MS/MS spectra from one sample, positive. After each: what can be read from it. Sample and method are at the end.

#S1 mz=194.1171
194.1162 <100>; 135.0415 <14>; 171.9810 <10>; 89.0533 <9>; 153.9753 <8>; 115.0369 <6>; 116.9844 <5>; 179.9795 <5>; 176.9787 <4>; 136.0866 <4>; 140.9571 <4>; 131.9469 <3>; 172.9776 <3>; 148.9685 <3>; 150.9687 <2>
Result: Tentative composition C11H16NO2+. RT 3.2 min.

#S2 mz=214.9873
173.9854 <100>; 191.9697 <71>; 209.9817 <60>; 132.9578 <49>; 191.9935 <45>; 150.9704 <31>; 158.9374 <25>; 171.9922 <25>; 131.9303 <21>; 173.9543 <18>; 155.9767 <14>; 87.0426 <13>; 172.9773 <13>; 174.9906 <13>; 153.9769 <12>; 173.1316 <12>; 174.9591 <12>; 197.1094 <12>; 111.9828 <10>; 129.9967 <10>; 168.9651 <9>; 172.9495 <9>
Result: Likely inorganic or metal-containing ion. A better scan would help confirm this. RT 3.2 min.

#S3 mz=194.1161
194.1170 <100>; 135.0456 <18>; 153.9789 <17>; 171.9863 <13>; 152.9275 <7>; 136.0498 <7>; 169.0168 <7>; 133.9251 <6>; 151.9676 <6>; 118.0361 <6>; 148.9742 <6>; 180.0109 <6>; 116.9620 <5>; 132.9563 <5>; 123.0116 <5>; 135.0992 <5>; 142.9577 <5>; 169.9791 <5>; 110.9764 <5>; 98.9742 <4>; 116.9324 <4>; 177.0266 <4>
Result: Tentative composition C11H16NO2+. A better scan would help confirm this. RT 3.2 min.

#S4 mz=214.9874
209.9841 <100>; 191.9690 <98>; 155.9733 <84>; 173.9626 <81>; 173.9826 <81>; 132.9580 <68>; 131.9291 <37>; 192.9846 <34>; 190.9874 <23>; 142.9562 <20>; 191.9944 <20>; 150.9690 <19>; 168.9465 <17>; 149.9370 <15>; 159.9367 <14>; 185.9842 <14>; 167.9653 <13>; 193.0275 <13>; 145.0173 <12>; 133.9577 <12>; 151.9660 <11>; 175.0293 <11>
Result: Likely inorganic or metal-containing ion. RT 3.2 min.

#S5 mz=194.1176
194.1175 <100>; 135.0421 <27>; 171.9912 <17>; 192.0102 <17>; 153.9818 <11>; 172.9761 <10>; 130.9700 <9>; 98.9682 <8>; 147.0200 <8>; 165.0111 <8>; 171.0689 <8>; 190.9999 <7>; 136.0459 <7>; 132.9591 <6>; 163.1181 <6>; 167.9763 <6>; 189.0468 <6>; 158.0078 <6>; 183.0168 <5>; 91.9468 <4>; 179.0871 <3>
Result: Tentative composition C11H16NO2+. RT 3.2 min.

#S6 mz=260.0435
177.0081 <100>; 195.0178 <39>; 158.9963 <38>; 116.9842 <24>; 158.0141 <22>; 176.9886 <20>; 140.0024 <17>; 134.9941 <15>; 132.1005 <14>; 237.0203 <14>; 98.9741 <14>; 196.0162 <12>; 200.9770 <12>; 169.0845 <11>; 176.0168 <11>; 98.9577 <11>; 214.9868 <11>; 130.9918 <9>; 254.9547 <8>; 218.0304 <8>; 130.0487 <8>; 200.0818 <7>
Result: Probably not a sample metabolite as such: calcium adduct ion, CaC8H14NO6+. RT 3.2 min.

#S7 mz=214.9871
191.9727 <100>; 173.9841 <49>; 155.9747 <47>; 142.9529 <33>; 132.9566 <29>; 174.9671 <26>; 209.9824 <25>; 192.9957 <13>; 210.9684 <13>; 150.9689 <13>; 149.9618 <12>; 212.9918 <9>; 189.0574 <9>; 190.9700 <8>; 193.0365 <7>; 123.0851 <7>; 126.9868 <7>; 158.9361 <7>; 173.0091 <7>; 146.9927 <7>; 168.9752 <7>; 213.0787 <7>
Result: Likely inorganic or metal-containing ion. A better scan would help confirm this. RT 3.2 min.

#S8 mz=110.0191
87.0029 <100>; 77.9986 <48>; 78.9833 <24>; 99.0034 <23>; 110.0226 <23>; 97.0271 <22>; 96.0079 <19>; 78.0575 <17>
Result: Probably not a sample metabolite as such: magnesium adduct ion, MgC2H7O2Na+. A better scan would help confirm this. RT 3.3 min.

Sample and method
Acquired on: maXis
Run type: pooled QC
Title: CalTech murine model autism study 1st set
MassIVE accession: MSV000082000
